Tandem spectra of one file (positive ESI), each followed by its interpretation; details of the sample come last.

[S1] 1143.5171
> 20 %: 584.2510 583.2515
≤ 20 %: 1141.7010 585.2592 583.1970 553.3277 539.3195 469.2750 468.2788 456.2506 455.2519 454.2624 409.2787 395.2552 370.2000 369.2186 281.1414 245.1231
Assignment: The ion is C60H80NaO20+. Another ion of the same compound would help confirm this. Much of the strong signal is not assigned to this ion. Elutes at 318 s.

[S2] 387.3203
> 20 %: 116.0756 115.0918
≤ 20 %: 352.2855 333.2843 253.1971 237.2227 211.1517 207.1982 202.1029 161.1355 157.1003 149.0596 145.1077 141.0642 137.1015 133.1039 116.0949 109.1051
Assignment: The ion is C21H43N2O4+. Much of the strong signal is not assigned to this ion. Elutes at 320 s.

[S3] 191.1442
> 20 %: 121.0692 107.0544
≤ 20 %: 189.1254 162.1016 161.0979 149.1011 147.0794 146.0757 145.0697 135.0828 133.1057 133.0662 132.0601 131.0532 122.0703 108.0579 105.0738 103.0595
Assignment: Tentative composition C13H19O+. This scan alone may not settle the call. Much of the strong signal is not assigned to this ion. Elutes at 313 s.

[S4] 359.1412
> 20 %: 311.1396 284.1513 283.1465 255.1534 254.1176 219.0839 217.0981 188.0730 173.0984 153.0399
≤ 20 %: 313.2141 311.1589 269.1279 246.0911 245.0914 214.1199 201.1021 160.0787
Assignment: Mass differences fit CH4S to 311.1396. Formula candidates: C19H23N2O3S+ (83% of fragment height). Top candidate: [M+H]+ of C19H22N2O3S. If C19H23N2O3S+: assigned ions: 311.1396 C18H19N2O3+, 283.1465 C17H19N2O2+, 269.1279 C16H17N2O2+, 254.1176 C16H16NO2+, 246.0911 C17H12NO+, 219.0839 C13H15OS+, 217.0981 C12H13N2O2+, 201.1021 C12H13N2O+, 188.0730 C11H10NO2+, 173.0984 C12H13O+, 160.0787 C7H14NOS+. Elutes at 292 s.

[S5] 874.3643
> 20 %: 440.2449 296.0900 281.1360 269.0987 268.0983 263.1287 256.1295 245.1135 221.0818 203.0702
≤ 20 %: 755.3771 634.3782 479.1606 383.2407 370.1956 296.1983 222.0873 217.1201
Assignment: No confident match or formula. Elutes at 307 s.

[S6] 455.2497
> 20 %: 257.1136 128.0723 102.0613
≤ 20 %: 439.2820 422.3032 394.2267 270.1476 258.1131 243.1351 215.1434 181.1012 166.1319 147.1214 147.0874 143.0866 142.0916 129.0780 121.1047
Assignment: Fragments with one fitting formula: 143.0866 C11H11+, 128.0723 C6H10NO2+. Elutes at 320 s.

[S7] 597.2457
> 20 %: 270.1465 [C14H22O5+•] 263.1273 [C15H19O4+] 253.0979 245.1172 [C15H17O3+] 227.1079 [C15H15O2+] 221.0813 [C12H13O4+] 217.1230 [C14H17O2+] 211.1456 203.0712 [C12H11O3+] 201.1283 [C14H17O+] 199.1137 [C14H15O+] 175.0782 171.1188 [C13H15+] 159.0837
≤ 20 %: 324.2299 [C19H32O4+•] 235.0881 [C14H16ClO+] 189.1272 [C13H17O+] 131.0887
Assignment: Tentative composition C30H42ClO10+. Confidence 0.61. Elutes at 316 s.
Ranked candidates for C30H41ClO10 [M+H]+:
18% Rhinomilisin A, CC(C)C1CCC(O)(CCl)C2C(=O)OCC(C(=O)OCC3(O)CCC(C(C)C)C4C=C(C(=O)O)COC(=O)C43)=CC12
82% other

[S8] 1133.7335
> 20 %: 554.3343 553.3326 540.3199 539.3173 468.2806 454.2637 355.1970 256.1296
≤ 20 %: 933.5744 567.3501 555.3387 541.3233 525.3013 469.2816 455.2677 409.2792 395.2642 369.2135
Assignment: C55H97N12O13+; most likely C55H96N12O13 as [M+H]+. No structure assigned. Much of the strong signal is not assigned to this ion. Elutes at 338 s.

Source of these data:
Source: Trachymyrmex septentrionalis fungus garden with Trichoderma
MS platform: impact
Preparation in this study: DCM:MeOH 2:1 extraction; UltiMate 3000 UPLC, Kinetex 1.7 um C18 column (50x2.1 mm), Maxis Q-TOF (Bruker) ESI positive MS/MS.
Extract: dichloromethane-methanol 2:1
Material: fungus garden
Treatment: Trichoderma sp. JKS1884
Study: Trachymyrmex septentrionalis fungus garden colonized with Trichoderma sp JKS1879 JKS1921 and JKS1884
Keywords: Fungus garden, Trichoderma
